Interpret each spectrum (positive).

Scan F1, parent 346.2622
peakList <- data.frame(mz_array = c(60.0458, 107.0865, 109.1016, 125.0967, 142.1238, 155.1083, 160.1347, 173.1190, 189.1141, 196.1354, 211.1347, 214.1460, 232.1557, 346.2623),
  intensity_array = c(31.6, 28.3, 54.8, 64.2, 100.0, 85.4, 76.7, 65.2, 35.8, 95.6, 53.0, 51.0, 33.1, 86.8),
  ann = c("C2H6NO+", "C8H11+", "C8H13+", "C8H13O+", "C8H16NO+", NA, "C8H18NO2+", NA, NA, NA, NA, NA, "C11H22NO4+", NA))
Likely formula C18H35NO5 ([M+H]+, ion C18H36NO5+). This scan alone may not settle the call. It comes off at 241 s.

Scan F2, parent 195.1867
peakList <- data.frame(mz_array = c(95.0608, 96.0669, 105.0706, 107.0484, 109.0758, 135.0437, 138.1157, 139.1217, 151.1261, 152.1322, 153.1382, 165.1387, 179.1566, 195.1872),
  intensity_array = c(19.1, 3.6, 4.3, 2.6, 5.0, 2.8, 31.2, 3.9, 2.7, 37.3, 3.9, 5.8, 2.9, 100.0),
  ann = c("C5H7N2+", NA, "C8H9+ (loss of C4H14N2)", NA, "C6H9N2+ (loss of C6H14)", NA, NA, NA, NA, NA, NA, "C10H17N2+ (loss of C2H6)", NA, "precursor"))
Ion formula C12H23N2+; adduct and structure open. This scan alone may not settle the call. It comes off at 235 s.

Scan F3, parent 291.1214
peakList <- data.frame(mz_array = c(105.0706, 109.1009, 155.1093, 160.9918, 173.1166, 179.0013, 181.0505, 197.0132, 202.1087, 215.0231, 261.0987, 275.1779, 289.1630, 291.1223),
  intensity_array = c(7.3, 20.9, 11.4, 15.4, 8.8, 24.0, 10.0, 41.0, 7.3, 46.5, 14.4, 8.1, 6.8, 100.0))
Tentative composition C14H20NaO5+. This scan alone may not settle the call. Much of the strong signal is not assigned to this ion. It comes off at 191 s.

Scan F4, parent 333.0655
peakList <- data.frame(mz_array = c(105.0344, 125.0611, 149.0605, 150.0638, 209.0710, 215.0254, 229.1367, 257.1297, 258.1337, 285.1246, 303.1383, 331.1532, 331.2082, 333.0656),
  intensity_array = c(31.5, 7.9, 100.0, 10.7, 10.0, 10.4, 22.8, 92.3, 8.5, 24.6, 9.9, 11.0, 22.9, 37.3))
Likely inorganic or metal-containing ion. This scan alone may not settle the call. It comes off at 230 s.

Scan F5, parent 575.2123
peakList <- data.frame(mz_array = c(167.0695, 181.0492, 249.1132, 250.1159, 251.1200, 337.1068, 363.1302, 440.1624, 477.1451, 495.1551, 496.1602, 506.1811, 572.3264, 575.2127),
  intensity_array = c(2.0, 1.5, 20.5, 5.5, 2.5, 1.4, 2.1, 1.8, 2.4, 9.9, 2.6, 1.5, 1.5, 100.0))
Likely Lyoniside, COc1cc(C2c3c(cc(OC)c(O)c3OC)CC(CO)C2COC2OCC(O)C(O)C2O)cc(OC)c1O or a close isomer (C27H36O12, [M+Na]+). It comes off at 196 s.

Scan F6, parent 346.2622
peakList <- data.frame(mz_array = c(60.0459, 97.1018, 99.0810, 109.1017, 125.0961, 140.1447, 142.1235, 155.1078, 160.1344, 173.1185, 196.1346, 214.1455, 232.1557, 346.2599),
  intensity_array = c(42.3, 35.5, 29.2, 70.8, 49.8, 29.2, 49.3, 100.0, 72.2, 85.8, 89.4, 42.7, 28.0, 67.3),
  ann = c("C2H6NO+", "C7H13+", "C6H11O+", "C8H13+", "C8H13O+", "C9H18N+", "C8H16NO+", "C9H15O2+", "C8H18NO2+", "C9H17O3+", NA, "C11H20NO3+", "C11H22NO4+", "precursor"))
Likely formula C18H35NO5 ([M+H]+, ion C18H36NO5+). It comes off at 243 s.

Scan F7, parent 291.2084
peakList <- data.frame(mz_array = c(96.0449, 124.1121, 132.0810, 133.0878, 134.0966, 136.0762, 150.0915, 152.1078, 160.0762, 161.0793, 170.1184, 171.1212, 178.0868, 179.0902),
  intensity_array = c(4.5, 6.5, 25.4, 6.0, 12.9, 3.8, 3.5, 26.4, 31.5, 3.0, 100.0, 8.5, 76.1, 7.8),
  ann = c("C5H6NO+", "C8H14N+", "C9H10N+", NA, "C9H12N+", NA, NA, "C9H14NO+", "C10H10NO+", NA, "C9H16NO2+", NA, "C10H12NO2+", NA))
Tentative composition C17H27N2O2+. It comes off at 213 s.

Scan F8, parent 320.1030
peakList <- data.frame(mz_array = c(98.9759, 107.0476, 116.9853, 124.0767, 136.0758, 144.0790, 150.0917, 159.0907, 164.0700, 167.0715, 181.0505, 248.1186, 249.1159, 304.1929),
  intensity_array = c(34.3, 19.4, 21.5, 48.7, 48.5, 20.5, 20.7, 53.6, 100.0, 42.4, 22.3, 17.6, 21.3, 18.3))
Unassigned. It comes off at 187 s.

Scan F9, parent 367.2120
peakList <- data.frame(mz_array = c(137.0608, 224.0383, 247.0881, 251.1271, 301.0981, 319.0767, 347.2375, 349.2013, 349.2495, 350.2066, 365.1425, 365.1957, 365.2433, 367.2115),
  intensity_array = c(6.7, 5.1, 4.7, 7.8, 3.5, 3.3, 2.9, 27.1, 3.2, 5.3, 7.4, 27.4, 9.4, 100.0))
Tentative composition C18H32NaO6+. This scan alone may not settle the call. It comes off at 225 s.

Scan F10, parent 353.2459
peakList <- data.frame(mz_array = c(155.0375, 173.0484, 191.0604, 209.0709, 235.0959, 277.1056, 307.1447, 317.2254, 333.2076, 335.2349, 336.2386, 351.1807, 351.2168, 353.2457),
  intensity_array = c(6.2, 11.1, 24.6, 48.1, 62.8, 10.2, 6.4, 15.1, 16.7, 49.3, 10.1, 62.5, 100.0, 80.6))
Tentative composition C19H33N2O4+. This scan alone may not settle the call. Much of the strong signal is not assigned to this ion. It comes off at 230 s.

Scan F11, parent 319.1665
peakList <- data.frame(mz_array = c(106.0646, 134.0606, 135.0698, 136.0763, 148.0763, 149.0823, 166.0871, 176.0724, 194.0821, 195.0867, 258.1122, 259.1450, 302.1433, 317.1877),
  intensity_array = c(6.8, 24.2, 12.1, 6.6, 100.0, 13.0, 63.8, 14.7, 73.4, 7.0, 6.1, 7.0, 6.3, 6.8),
  ann = c("C7H8N+", "C8H8NO+", NA, "C8H10NO+", "C9H10NO+", NA, "C9H12NO2+", NA, "C10H12NO3+", NA, "C15H16NO3+ (loss of C2H7NO)", "C15H19N2O2+ (loss of C2H4O2)", NA, NA))
Likely formula C17H22N2O4 ([M+H]+, ion C17H23N2O4+). It comes off at 227 s.

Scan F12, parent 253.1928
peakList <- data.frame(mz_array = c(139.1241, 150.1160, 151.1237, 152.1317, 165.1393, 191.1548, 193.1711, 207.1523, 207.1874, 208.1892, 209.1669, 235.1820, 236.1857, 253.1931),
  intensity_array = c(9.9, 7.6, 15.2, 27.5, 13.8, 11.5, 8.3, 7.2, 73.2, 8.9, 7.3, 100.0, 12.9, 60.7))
Precursor loses H2O to 235.1820, CH2O2 to 207.1874. Ranked ion formulas (unconfirmed): C14H25N2O2+ 0.87. Top candidate: [M+H]+ of C14H24N2O2. Assuming C14H25N2O2+: main product ions: 235.1820 C14H23N2O+, 207.1874 C13H23N2+, 193.1711 C12H21N2+, 191.1548 C12H19N2+, 165.1393 C10H17N2+, 151.1237 C9H15N2+, 139.1241 C8H15N2+. It comes off at 219 s.

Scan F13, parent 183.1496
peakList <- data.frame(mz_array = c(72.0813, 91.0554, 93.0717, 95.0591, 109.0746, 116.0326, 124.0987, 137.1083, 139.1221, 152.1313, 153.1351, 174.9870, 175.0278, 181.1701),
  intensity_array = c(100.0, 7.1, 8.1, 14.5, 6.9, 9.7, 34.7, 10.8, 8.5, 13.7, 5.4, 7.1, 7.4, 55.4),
  ann = c("C4H10N+", "C7H7+ (loss of C3H12N2O)", NA, "C5H7N2+ (loss of C5H12O)", "C6H9N2+ (loss of C4H10O)", NA, NA, "C8H13N2+ (loss of C2H6O)", "C8H15N2+ (loss of C2H4O)", NA, NA, NA, NA, NA))
Tentative composition C10H19N2O+. This scan alone may not settle the call. It comes off at 217 s.

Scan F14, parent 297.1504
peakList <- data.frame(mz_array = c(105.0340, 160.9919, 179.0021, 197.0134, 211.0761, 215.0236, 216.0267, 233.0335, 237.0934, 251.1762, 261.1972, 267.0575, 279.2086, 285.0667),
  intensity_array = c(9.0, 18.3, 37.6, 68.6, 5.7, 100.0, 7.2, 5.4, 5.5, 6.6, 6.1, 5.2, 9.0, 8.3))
Tentative composition C19H21O3+. This scan alone may not settle the call. Much of the strong signal is not assigned to this ion. It comes off at 219 s.

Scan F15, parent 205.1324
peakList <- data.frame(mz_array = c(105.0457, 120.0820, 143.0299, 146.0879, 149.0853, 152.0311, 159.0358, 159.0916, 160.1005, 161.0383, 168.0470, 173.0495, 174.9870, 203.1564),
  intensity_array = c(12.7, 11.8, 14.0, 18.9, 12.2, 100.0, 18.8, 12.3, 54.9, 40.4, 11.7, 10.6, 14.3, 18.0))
Tentative composition C10H18N2NaO+. This ion alone may not settle the call. Much of the strong signal is not assigned to this ion. It comes off at 218 s.

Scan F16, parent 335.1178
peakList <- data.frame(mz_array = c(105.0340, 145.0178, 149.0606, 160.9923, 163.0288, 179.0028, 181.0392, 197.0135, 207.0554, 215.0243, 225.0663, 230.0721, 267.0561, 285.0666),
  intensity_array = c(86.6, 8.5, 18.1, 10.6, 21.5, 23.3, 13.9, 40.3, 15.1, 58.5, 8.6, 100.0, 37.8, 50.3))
Precursor loses C5H8 to 267.0561. Ranked ion formulas (unconfirmed): C15H19N4O3S+ 0.46. It comes off at 222 s.

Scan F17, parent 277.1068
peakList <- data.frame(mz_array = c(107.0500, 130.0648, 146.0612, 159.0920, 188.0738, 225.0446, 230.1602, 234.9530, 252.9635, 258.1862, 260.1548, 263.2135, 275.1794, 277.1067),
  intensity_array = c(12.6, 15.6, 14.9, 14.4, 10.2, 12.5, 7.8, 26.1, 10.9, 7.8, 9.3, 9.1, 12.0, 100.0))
Unassigned. It comes off at 234 s.

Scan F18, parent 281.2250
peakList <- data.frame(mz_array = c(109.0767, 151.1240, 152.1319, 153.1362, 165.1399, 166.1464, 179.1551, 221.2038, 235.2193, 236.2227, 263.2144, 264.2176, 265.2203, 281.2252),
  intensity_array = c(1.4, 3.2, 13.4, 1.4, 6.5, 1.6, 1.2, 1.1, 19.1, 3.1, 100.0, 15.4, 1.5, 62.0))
Ion formula C16H29N2O2+; adduct and structure open. This scan alone may not settle the call. It comes off at 246 s.

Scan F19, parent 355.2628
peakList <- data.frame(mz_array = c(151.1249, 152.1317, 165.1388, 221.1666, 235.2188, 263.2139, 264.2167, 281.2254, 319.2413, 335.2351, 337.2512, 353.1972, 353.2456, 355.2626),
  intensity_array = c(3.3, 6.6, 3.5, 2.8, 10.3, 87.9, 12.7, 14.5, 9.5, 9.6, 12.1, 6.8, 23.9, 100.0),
  ann = c(NA, NA, NA, NA, "C15H27N2+", "C16H27N2O+ (loss of C3H8O3)", NA, NA, NA, NA, "C19H33N2O3+ (loss of H2O)", NA, NA, NA))
Tentative composition C19H35N2O4+. It comes off at 238 s.

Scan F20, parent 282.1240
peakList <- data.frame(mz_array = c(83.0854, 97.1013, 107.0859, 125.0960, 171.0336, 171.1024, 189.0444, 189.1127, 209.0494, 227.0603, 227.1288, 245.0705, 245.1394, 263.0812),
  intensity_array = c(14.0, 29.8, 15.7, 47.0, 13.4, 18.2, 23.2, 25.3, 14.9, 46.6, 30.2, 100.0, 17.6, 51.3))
Fragments with one fitting formula: 107.0859 C8H11+, 97.1013 C7H13+, 83.0854 C6H11+. Ranked ion formulas (unconfirmed): C16H16N3O2+ 0.13. It comes off at 205 s.

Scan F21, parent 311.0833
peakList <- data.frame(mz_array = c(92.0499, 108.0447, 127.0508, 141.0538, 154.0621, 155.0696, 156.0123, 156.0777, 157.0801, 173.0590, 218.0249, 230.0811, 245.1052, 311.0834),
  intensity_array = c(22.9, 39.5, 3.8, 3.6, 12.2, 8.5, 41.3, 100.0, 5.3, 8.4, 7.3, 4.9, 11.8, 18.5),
  ann = c("C6H6N+ (*c1ccc(N)cc1)", "C6H6NO+", NA, NA, NA, "C8H11O3+", "C6H6NO2S+ (*S(=O)(=O)c1ccc(N)cc1)", NA, NA, NA, NA, NA, "C12H13N4O2+ (loss of H2O2S)", "precursor"))
Likely Sulfadimethoxine, COc1cc(NS(=O)(=O)c2ccc(N)cc2)nc(OC)n1 (C12H14N4O4S, [M+H]+). Class: Benzene and substituted derivatives. It comes off at 230 s.
Chance of each structure for C12H14N4O4S [M+H]+: Sulfadimethoxine, COc1cc(NS(=O)(=O)c2ccc(N)cc2)nc(OC)n1 0.79; sulphamoprine, COc1cc(OC)nc(NS(=O)(=O)c2ccc(N)cc2)n1 0.09; Sulfadoxine, COc1ncnc(NS(=O)(=O)c2ccc(N)cc2)c1OC 0.05; not listed 0.07

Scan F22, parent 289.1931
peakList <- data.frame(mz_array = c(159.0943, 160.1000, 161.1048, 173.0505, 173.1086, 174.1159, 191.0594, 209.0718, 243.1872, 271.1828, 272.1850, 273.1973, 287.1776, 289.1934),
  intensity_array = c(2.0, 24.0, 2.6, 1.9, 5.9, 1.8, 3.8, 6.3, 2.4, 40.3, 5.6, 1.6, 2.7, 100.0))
Precursor loses H2O to 271.1828. Ranked ion formulas (unconfirmed): C17H25N2O2+ 0.82. Top candidate: [M+H]+ of C17H24N2O2. Assuming C17H25N2O2+: assigned ions: 271.1828 C17H23N2O+, 243.1872 C16H23N2+, 173.1086 C11H13N2+. It comes off at 228 s.

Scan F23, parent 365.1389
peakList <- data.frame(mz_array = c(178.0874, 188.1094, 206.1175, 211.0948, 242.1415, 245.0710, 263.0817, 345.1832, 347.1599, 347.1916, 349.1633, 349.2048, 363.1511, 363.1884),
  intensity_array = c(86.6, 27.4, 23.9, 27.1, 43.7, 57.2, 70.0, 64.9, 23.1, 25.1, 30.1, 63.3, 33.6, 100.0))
No annotation. It comes off at 209 s.

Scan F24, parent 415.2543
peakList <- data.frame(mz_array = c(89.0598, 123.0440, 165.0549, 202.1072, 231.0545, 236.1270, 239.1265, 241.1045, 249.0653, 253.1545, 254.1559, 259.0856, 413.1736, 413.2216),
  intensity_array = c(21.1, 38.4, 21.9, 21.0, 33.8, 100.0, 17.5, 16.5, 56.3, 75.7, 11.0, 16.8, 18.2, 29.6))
Ion formula C18H39O10+; adduct and structure open. This scan alone may not settle the call. Much of the strong signal is not assigned to this ion. It comes off at 180 s.

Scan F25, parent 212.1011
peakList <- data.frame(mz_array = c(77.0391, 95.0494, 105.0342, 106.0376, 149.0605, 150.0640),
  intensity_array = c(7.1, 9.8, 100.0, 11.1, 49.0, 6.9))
Ranked ion formulas (unconfirmed): C9H14N3O3+ 0.17. It comes off at 221 s.

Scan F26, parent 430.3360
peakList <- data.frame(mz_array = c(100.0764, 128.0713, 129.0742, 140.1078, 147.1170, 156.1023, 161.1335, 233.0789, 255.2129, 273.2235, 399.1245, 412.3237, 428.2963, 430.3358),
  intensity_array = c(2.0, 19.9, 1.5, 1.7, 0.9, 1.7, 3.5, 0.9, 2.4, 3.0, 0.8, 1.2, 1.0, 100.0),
  ann = c("C5H10NO+", "C6H10NO2+", NA, "C8H14NO+", "C11H15+", "C8H14NO2+", "C12H17+", NA, "C19H27+", "C19H29O+", NA, "C27H42NO2+ (loss of H2O)", NA, NA))
Likely formula C27H43NO3 ([M+H]+, ion C27H44NO3+). It comes off at 246 s.

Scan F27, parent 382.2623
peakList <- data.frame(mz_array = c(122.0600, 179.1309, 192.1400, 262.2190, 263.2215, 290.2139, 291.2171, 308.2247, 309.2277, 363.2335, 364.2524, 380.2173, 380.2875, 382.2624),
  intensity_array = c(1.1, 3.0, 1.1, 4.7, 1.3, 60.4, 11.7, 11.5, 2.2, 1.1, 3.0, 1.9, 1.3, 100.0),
  ann = c(NA, NA, NA, "C17H28NO+", NA, "C18H28NO2+ (loss of C3H8O3)", NA, "C18H30NO3+ (loss of C3H6O2)", NA, NA, NA, NA, NA, "precursor"))
Likely formula C21H35NO5 ([M+H]+, ion C21H36NO5+). It comes off at 242 s.

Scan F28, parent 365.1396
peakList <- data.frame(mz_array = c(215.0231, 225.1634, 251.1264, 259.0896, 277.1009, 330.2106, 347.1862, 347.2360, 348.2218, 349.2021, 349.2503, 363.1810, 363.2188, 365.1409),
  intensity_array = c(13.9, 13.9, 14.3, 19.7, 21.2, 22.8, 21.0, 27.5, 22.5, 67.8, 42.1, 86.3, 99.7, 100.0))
Tentative composition C20H22NaO5+. This ion alone may not settle the call. It comes off at 237 s.

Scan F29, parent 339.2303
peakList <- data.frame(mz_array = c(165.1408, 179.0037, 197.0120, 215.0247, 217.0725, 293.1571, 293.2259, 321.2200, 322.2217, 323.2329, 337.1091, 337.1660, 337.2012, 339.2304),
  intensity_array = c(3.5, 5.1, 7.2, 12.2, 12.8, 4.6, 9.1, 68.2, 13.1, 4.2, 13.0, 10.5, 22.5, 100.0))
Precursor loses H2O to 321.2200, CH2O2 to 293.2259. It comes off at 232 s.

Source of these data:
Organism: Homo sapiens
Acquired on: impact
Extract: methanol-water (1:1)
Method: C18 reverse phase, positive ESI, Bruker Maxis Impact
Material: feces
Clinical group: type 1 diabetes
Title: SEED Grants - - Fecal
